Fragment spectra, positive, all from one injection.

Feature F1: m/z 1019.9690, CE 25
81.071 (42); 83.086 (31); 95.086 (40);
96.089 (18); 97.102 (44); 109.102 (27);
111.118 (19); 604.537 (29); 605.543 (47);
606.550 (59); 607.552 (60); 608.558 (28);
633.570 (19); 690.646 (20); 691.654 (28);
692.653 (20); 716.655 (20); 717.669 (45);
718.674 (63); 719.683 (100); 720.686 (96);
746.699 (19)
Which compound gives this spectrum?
Ion formula C64H127N2O6+; adduct and structure open. This ion alone may not settle the call. It comes off at 17.7 min.

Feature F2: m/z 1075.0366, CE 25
85.102 (6) = C6H13+; 102.128 (100)
What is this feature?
Best ion formula, uncertain: C69H136NO6+. (p = 0.59). It comes off at 17.7 min.

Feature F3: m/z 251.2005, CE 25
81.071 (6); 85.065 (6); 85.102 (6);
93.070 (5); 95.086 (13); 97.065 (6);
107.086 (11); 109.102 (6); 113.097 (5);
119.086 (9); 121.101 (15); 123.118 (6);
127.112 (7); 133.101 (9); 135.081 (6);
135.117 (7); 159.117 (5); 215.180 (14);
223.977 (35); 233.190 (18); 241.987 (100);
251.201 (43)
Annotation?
Ion formula C16H27O2+; adduct and structure open. It comes off at 17.7 min.

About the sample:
Instrument: Thermo Q Exactive Orbitrap
Run type: pooled QC
Method: positive ion mode
This injection: material: Renal cancer cells (RCC4); chromatography: Reversed phase; ACQUITY UPLC CSH C18 (150 x 2.1mm,1.7um)
Data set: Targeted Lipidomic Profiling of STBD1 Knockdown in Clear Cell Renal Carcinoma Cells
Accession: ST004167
